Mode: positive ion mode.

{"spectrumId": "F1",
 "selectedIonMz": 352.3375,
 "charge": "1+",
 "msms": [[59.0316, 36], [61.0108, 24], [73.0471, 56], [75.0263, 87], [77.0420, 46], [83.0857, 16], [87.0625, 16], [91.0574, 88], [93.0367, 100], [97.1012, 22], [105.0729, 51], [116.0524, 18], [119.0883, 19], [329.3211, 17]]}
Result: Fragments with one fitting formula: 97.1012 C7H13+, 83.0857 C6H11+. RT = 1569 s

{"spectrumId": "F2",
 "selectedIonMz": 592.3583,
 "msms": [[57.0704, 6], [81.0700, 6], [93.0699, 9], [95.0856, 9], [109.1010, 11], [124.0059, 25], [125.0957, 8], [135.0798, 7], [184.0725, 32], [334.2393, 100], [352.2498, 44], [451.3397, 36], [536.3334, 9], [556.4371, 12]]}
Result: Best ion formula, uncertain: C29H55NO9P+. This scan alone may not settle the call. RT = 1565 s

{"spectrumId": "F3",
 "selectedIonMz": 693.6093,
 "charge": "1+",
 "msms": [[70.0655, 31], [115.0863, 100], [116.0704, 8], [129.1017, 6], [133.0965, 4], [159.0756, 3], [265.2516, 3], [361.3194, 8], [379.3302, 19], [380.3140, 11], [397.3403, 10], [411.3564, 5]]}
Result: Likely formula C42H80N2O5 ([M+H]+, ion C42H81N2O5+). Likely class: Carboxylic acids and derivatives. RT = 1575 s.
Peak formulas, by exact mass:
- 70.0655 C4H8N+
- 115.0863 C5H11N2O+
- 116.0704 C5H10NO2+
- 129.1017 C6H13N2O+
- 361.3194 C23H41N2O+
- 379.3302 C23H43N2O2+
- 380.3140 C23H42NO3+
- 397.3403 C23H45N2O3+
- 411.3564 C24H47N2O3+
Structure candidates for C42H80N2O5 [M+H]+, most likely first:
- 0.24 CCCCCCCCCCCCCCCC(CC(=O)NC(CCCN)C(=O)O)OC(=O)CCCCCCCCCC1CC1CCCCCC
- 0.03 CCCCCCCCCC=CCCCCCCCC(=O)OC(CCCCCCCCC)CCCCCCCC(=O)NC(CCCN)C(=O)O
- 0.03 CCCCCCCCC=CCCCCCCCCC(=O)OC(CCCCCCCCCCCCCCC)CC(=O)NC(CCCN)C(=O)O (in silico)
- 0.70 none of these

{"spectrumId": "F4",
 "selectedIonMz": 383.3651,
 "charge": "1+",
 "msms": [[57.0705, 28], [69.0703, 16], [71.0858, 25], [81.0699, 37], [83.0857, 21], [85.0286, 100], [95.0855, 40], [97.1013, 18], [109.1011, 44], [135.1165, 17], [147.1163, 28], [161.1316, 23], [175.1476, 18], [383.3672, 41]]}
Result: Composition C28H47+; not identified further. Likely class: Steroids and steroid derivatives. RT = 1574 s.
Peak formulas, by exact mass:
- 57.0705 C4H9+
- 69.0703 C5H9+
- 71.0858 C5H11+
- 81.0699 C6H9+
- 83.0857 C6H11+
- 95.0855 C7H11+
- 97.1013 C7H13+
- 109.1011 C8H13+
- 135.1165 C10H15+
- 147.1163 C11H15+
- 161.1316 C12H17+
- 175.1476 C13H19+
- 383.3672 precursor
Structure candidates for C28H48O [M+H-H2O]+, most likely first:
- 0.14 Campesterol, CC(C)C(C)CCC(C)C1CCC2C3CC=C4CC(O)CCC4(C)C3CCC12C
- 0.86 none of these

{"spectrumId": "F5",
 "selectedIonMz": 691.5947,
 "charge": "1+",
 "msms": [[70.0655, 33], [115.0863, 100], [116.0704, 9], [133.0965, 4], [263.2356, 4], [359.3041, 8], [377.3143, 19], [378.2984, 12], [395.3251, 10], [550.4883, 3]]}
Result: Tentatively CCCCCC=CCC=CCCCCCCCCCC(=O)OC(CCCCCCCC)CCCCCCCC(=O)NC(CCCN)C(=O)O or a related isomer (C42H78N2O5, [M+H]+). RT = 1564 s.
Peak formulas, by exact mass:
- 70.0655 C4H8N+
- 115.0863 C5H11N2O+
- 116.0704 C5H10NO2+
- 359.3041 C23H39N2O+
- 377.3143 C23H41N2O2+
- 378.2984 C23H40NO3+
- 395.3251 C23H43N2O3+

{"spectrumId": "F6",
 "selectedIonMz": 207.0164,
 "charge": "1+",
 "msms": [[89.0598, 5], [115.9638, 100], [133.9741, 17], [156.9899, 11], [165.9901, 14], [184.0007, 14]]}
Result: Reads as inorganic or metal-containing ion. RT = 1568 s

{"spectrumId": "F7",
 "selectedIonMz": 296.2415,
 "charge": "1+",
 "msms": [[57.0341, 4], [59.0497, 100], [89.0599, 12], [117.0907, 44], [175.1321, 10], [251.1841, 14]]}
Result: Likely formula C14H30O5 ([M+NH4]+, ion C14H34NO5+). RT = 1570 s.
Peak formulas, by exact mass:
- 59.0497 C3H7O+
- 89.0599 C4H9O2+
- 117.0907 C6H13O2+
- 251.1841 C12H27O5+
Structure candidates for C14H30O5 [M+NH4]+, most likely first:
- 0.27 CCOCC(C)OCC(C)OCC(C)OCC(C)O
- 0.08 2-[2-[2-(2-ethoxypropoxy)propoxy]propoxy]propan-1-ol, CCOC(C)COC(C)COC(C)COC(C)CO
- 0.03 CCOCCCOCCCOCCCOCCCO (in silico)
- 0.62 none of these

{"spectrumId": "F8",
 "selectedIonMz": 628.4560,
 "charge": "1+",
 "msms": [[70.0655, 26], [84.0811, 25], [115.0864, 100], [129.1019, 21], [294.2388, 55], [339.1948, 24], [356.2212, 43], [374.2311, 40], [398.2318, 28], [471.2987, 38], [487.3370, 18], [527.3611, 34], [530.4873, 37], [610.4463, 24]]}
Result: Neutral losses: H2O to 610.4463. Fragments with one fitting formula: 129.1019 C6H13N2O+, 115.0864 C5H11N2O+, 84.0811 C5H10N+, 70.0655 C4H8N+. Commonly read as 84.0811 (lysine or pipecolate immonium), 70.0655 (proline immonium), though other structures fit. RT = 1567 s

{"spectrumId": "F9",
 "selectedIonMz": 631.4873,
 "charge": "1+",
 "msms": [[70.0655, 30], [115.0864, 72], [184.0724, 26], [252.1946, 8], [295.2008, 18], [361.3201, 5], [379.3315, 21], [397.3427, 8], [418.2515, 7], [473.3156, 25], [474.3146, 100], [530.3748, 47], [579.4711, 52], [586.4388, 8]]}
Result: Fragments with one fitting formula: 115.0864 C5H11N2O+, 70.0655 C4H8N+. Commonly read as 70.0655 (proline immonium), though other structures fit. RT = 1570 s

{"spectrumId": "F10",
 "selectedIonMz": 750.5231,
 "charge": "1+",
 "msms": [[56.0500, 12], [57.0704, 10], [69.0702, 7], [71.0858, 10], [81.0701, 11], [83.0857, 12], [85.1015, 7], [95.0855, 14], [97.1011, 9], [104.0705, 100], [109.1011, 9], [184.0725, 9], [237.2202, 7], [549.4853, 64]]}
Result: Tentatively the lipid PS 33:0 (C39H76NO10P, [M+H]+). RT = 1565 s.
Peak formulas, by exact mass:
- 56.0500 C3H6N+
- 57.0704 C4H9+
- 69.0702 C5H9+
- 71.0858 C5H11+
- 81.0701 C6H9+
- 83.0857 C6H11+
- 85.1015 C6H13+
- 95.0855 C7H11+
- 97.1011 C7H13+
- 104.0705 C4H10NO2+
- 109.1011 C8H13+
- 184.0725 C5H15NO4P+
- 237.2202 C16H29O+
- 549.4853 C35H65O4+

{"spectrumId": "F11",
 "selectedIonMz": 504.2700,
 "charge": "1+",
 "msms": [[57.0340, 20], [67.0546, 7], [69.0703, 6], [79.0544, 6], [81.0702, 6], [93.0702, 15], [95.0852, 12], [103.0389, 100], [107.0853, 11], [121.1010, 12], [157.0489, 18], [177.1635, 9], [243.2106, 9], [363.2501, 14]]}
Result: Best ion formula, uncertain: C24H43NO8P+. Likely class: Glycerophospholipids. RT = 1573 s.
Peak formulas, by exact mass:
- 57.0340 C3H5O+
- 67.0546 C5H7+
- 69.0703 C5H9+
- 79.0544 C6H7+
- 81.0702 C6H9+
- 93.0702 C7H9+
- 95.0852 C7H11+
- 103.0389 C4H7O3+
- 107.0853 C8H11+
- 121.1010 C9H13+
- 157.0489 C7H9O4+
- 177.1635 C13H21+
- 243.2106 C18H27+

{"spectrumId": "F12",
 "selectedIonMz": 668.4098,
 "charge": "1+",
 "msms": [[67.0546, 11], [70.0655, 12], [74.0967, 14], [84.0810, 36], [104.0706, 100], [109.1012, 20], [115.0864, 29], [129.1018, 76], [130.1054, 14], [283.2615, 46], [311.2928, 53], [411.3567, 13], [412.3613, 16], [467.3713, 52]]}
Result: Fragments with one fitting formula: 129.1018 C6H13N2O+, 115.0864 C5H11N2O+, 109.1012 C8H13+, 104.0706 C4H10NO2+, 84.0810 C5H10N+, 74.0967 C4H12N+, 70.0655 C4H8N+, 67.0546 C5H7+. Commonly read as 84.0810 (lysine or pipecolate immonium), though other structures fit. RT = 1571 s

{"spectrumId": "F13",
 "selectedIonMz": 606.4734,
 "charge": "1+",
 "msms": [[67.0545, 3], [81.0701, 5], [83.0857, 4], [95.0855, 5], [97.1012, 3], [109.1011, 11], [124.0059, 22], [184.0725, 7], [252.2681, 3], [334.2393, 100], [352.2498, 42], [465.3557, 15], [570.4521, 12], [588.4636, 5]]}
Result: Likely formula C33H67NO6S ([M+H]+, ion C33H68NO6S+). Likely class: Fatty Acyls. RT = 1574 s.
Peak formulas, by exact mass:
- 81.0701 C6H9+
- 83.0857 C6H11+
- 95.0855 C7H11+
- 109.1011 C8H13+
- 124.0059 C2H6NO3S+
- 334.2393 C17H36NO3S+
- 352.2498 C17H38NO4S+
- 570.4521 C33H64NO4S+
- 588.4636 C33H66NO5S+
Structure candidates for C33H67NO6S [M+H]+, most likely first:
- 0.07 CC(C)CCCCCCCCCCCC(O)C(=O)NC(CS(=O)(=O)O)C(O)CCCCCCCCCCCC(C)C (in silico)
- 0.04 CCCCCCCCCCCCCCC(O)C(=O)NC(CS(=O)(=O)O)C(O)CCCCCCCCCCCCCC
- 0.89 none of these

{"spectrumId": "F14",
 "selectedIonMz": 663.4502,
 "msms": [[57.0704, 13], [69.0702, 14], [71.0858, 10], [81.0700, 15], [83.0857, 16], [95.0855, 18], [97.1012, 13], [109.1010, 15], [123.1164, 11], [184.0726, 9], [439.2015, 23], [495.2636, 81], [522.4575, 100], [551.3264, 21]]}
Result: Composition C42H64O4P+; not identified further. RT = 1568 s.
Peak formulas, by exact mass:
- 57.0704 C4H9+
- 69.0702 C5H9+
- 71.0858 C5H11+
- 81.0700 C6H9+
- 83.0857 C6H11+
- 95.0855 C7H11+
- 97.1012 C7H13+
- 109.1010 C8H13+
- 123.1164 C9H15+
- 439.2015 C26H32O4P+
- 495.2636 C30H40O4P+
- 551.3264 C34H48O4P+

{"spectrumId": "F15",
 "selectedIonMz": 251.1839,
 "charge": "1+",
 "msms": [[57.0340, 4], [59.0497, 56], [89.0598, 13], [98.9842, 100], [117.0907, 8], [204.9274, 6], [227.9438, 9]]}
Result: Composition C12H27O5+; not identified further. Some main peaks are unassigned, so the spectrum may be mixed. RT = 1572 s

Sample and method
Organism or sample type: Exiguobacterium oxidotolerans
MS platform: Q Exactive Plus
Preparation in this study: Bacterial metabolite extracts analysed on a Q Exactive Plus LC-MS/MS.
Material: bacterial metabolite extract
Setting: Wadden Sea isolate
Project: microbeMASST submission MPI Bremen
Keywords: Bacteria, Metabolite extract
